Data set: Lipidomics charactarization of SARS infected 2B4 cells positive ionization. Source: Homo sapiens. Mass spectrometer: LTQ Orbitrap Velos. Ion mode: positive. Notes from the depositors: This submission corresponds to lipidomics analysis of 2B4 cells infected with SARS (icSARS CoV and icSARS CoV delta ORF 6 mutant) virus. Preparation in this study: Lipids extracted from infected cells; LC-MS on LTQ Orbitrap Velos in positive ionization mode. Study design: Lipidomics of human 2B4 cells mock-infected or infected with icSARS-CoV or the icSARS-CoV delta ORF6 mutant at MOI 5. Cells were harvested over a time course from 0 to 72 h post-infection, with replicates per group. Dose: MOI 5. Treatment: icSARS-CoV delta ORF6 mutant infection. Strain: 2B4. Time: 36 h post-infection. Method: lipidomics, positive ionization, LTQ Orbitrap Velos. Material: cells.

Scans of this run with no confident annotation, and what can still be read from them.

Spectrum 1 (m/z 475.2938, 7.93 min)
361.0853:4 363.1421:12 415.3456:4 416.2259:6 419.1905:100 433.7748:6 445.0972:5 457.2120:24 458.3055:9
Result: Ion formula probably C28H44O4P+. A better scan would help confirm this. Some main peaks are unassigned, so the spectrum may be mixed.

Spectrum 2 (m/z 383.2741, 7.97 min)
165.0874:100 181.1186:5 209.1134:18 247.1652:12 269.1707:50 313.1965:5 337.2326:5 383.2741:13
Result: Candidate ion formulas, none certain: C17H39N2O7+, score 0.08.

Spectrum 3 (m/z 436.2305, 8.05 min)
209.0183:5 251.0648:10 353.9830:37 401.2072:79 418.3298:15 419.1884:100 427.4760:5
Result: Composition C23H34NO7+; not identified further. A better scan would help confirm this. Some main peaks are unassigned, so the spectrum may be mixed.

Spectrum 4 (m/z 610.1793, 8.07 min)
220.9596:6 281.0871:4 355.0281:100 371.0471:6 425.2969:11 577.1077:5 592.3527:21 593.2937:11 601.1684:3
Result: Likely siloxane background ion. A better scan would help confirm this. Confidence 0.93.

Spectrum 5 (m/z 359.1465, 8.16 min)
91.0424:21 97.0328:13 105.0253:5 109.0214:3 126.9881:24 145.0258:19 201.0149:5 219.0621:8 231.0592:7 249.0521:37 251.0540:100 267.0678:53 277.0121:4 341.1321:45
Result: Ion formula probably C20H23O6+. A better scan would help confirm this.

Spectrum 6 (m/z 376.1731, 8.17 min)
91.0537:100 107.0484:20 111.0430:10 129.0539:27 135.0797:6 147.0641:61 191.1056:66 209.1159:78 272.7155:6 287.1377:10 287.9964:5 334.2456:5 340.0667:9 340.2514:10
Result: Ion C20H26NO6+, likely [M+NH4]+ of C20H22O6; structure open. Confidence 0.82.
Annotated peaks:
  91.0537 C7H7+
  107.0484 C7H7O+
  111.0430 C6H7O2+
  129.0539 C6H9O3+
  135.0797 C9H11O+
  147.0641 C6H11O4+
  191.1056 C12H15O2+ loss of C8H11NO4
  209.1159 C12H17O3+ loss of C8H9NO3
Chance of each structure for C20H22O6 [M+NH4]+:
  OCC(O)C1OC(c2ccccc2)OC2COC(c3ccccc3)OC21 (13%)
  OC1COC(c2ccccc2)OC1C(O)C1COC(c2ccccc2)O1 (8%)
  OCC1OC(c2ccccc2)OC2C(CO)OC(c3ccccc3)OC12 (8%)
  OC(C1COC(c2ccccc2)O1)C(O)C1COC(c2ccccc2)O1 (7%)
  OC1COC(c2ccccc2)OC(C2COC(c3ccccc3)O2)C1O (5%)
  not listed (59%)

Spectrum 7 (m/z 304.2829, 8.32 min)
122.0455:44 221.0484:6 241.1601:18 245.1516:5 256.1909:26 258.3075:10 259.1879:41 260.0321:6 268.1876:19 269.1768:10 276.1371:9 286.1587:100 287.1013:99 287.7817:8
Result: Ion formula probably C17H38NO3+. A better scan would help confirm this. Some main peaks are unassigned, so the spectrum may be mixed.

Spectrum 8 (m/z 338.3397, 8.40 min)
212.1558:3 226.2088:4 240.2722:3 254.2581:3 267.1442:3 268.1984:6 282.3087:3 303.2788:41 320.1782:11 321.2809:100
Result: Ion formula probably C22H44NO+. A better scan would help confirm this. Some main peaks are unassigned, so the spectrum may be mixed.

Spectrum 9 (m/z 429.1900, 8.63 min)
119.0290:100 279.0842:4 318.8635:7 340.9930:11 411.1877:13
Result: Ion formula probably C24H29O7+. Another ion of the same compound would help confirm this. Some main peaks are unassigned, so the spectrum may be mixed.

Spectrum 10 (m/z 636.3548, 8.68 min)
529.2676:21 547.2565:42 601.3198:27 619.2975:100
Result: Composition C30H54NO13+; not identified further. A better scan would help confirm this. Some main peaks are unassigned, so the spectrum may be mixed.

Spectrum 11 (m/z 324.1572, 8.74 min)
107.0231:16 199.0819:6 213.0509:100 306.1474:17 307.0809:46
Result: Ion C20H22NO3+, likely [M+NH4]+ of C20H18O3; structure open. A better scan would help confirm this. Confidence 0.80.
Annotated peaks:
  213.0509 C13H9O3+ loss of C7H13N
  306.1474 C20H20NO2+ loss of H2O

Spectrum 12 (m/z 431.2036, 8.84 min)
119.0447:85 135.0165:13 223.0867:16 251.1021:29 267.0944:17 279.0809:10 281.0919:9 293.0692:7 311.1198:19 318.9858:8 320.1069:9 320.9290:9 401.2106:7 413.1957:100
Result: Ion formula probably C24H31O7+. A better scan would help confirm this. Some main peaks are unassigned, so the spectrum may be mixed.

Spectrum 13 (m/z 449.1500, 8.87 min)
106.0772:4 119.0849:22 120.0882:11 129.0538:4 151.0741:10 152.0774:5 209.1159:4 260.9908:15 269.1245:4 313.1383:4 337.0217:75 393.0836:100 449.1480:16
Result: Ion formula probably C19H31O8P2+. A better scan would help confirm this. Confidence 0.62.
Annotated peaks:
  119.0849 C9H11+
  151.0741 C9H11O2+
  260.9908 C5H11O8P2+ loss of C14H20
  337.0217 C11H15O8P2+ loss of C8H16
  393.0836 C15H23O8P2+ loss of C4H8
  449.1480 C19H31O8P2+ (precursor)
Chance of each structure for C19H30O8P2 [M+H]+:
  CC(C)(C)c1ccc(OP2(=O)OCC3(COP(=O)(O)OC3)CO2)c(C(C)(C)C)c1 (28%)
  not listed (72%)

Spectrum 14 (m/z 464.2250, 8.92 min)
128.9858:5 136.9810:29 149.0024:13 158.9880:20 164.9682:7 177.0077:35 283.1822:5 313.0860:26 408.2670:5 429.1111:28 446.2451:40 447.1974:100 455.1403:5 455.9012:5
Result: Ion formula probably C24H34NO8+. A better scan would help confirm this. Some main peaks are unassigned, so the spectrum may be mixed.

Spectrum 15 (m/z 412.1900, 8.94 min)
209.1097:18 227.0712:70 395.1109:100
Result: Ion formula probably C21H31ClNO5+. A better scan would help confirm this. Some main peaks are unassigned, so the spectrum may be mixed.
